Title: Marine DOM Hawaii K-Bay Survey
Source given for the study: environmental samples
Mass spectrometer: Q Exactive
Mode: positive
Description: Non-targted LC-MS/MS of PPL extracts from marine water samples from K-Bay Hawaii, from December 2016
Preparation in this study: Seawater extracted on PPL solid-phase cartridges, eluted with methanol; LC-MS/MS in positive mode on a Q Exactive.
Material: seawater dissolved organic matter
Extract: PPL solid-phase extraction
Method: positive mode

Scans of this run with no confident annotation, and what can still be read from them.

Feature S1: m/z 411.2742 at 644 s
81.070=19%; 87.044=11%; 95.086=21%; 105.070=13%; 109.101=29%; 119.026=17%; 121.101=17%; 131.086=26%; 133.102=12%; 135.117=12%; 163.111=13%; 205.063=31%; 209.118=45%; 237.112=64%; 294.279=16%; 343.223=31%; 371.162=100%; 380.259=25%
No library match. No confident formula. Small ions: 135.117 C10H15+, 133.102 C10H13+, 131.086 C10H11+, 121.101 C9H13+, 109.101 C8H13+, 105.070 C8H9+, 95.086 C7H11+, 87.044 C4H7O2+, 81.070 C6H9+.

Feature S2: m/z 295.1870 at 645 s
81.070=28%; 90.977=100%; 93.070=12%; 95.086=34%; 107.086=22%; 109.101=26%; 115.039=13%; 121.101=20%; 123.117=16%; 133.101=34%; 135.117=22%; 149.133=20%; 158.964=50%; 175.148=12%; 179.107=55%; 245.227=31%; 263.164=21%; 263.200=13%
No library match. No confident formula. Small ions: 123.117 C9H15+, 115.039 C5H7O3+, 109.101 C8H13+, 95.086 C7H11+, 93.070 C7H9+, 81.070 C6H9+.

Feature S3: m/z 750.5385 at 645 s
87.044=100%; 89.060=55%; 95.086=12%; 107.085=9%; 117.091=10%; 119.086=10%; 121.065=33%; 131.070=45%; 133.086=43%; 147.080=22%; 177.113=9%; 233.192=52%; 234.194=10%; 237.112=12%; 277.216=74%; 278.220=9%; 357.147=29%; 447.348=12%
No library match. No confident formula. Small ions: 119.086 C9H11+, 107.085 C8H11+, 95.086 C7H11+, 89.060 C4H9O2+, 87.044 C4H7O2+.

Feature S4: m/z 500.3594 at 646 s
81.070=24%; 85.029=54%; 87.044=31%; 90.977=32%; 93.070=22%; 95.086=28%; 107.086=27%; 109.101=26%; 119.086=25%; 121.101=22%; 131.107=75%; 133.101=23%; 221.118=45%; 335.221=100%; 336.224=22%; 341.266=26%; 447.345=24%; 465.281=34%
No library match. No confident formula. Small ions: 133.101 C10H13+, 121.101 C9H13+, 119.086 C9H11+, 109.101 C8H13+, 107.086 C8H11+, 95.086 C7H11+, 93.070 C7H9+, 87.044 C4H7O2+, 85.029 C4H5O2+, 81.070 C6H9+.

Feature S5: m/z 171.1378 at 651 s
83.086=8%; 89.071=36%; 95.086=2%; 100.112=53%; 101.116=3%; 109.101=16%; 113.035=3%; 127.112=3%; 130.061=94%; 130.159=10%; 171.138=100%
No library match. No confident formula. Small ions: 109.101 C8H13+, 100.112 C6H14N+, 83.086 C6H11+.

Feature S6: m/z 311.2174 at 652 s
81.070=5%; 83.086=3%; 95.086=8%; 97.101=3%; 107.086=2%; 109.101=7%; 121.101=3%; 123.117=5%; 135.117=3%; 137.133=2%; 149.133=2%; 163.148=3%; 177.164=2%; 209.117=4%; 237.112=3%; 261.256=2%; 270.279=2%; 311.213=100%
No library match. No confident formula. Small ions: 163.148 C12H19+, 149.133 C11H17+, 137.133 C10H17+, 135.117 C10H15+, 123.117 C9H15+, 121.101 C9H13+, 109.101 C8H13+, 107.086 C8H11+, 97.101 C7H13+, 95.086 C7H11+, 83.086 C6H11+, 81.070 C6H9+.

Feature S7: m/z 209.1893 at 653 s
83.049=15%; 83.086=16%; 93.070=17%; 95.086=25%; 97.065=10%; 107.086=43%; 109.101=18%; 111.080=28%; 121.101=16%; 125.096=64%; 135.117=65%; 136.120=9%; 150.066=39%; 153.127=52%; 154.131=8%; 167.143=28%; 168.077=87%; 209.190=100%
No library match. No confident formula. Small ions: 135.117 C10H15+, 121.101 C9H13+, 109.101 C8H13+, 107.086 C8H11+, 95.086 C7H11+, 93.070 C7H9+, 83.086 C6H11+.

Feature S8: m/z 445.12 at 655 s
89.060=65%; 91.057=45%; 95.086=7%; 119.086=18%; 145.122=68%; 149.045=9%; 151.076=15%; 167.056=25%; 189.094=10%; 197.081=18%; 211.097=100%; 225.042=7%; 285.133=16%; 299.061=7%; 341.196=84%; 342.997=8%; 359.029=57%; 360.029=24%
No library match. No confident formula. Small ions: 119.086 C9H11+, 95.086 C7H11+, 89.060 C4H9O2+.

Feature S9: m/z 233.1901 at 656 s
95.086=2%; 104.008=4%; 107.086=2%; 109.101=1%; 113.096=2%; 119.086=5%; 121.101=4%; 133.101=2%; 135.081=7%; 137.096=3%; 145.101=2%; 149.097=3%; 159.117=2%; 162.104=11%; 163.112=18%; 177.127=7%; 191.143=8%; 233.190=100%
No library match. No confident formula. Small ions: 159.117 C12H15+, 145.101 C11H13+, 133.101 C10H13+, 121.101 C9H13+, 119.086 C9H11+, 109.101 C8H13+, 107.086 C8H11+, 95.086 C7H11+.

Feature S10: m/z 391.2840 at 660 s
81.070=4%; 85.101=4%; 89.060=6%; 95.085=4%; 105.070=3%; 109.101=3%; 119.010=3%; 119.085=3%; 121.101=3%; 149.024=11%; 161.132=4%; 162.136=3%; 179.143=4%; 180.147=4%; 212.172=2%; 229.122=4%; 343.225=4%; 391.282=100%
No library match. No confident formula. Small ions: 161.132 C12H17+, 121.101 C9H13+, 119.085 C9H11+, 109.101 C8H13+, 105.070 C8H9+, 95.085 C7H11+, 89.060 C4H9O2+, 85.101 C6H13+, 81.070 C6H9+.

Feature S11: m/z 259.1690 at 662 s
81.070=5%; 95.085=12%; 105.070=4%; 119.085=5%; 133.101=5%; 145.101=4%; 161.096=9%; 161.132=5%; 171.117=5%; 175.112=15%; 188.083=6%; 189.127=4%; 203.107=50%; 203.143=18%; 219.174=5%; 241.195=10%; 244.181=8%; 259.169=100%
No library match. No confident formula. Small ions: 171.117 C13H15+, 145.101 C11H13+, 133.101 C10H13+, 119.085 C9H11+, 105.070 C8H9+, 95.085 C7H11+, 81.070 C6H9+.

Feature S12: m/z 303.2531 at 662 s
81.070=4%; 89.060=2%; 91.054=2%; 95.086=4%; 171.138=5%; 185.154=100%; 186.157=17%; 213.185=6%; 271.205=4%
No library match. No confident formula.

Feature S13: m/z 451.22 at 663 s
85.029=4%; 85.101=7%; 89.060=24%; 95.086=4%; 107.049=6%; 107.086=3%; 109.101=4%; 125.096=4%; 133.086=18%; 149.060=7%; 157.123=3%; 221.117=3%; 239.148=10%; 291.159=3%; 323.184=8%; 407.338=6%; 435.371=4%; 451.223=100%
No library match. No confident formula. Small ions: 109.101 C8H13+, 107.086 C8H11+, 95.086 C7H11+, 89.060 C4H9O2+, 85.101 C6H13+, 85.029 C4H5O2+.

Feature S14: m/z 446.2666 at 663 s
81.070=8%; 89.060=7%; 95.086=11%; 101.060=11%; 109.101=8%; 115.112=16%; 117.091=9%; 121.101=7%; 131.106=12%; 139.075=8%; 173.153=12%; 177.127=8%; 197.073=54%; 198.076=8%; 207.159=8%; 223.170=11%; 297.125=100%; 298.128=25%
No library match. No confident formula. Small ions: 121.101 C9H13+, 109.101 C8H13+, 95.086 C7H11+, 89.060 C4H9O2+, 81.070 C6H9+.

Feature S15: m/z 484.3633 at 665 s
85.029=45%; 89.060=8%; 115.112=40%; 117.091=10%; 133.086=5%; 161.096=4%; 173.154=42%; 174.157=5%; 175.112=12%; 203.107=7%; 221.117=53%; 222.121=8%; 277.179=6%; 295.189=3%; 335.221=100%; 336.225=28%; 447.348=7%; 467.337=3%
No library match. No confident formula. Small ions: 89.060 C4H9O2+, 85.029 C4H5O2+.
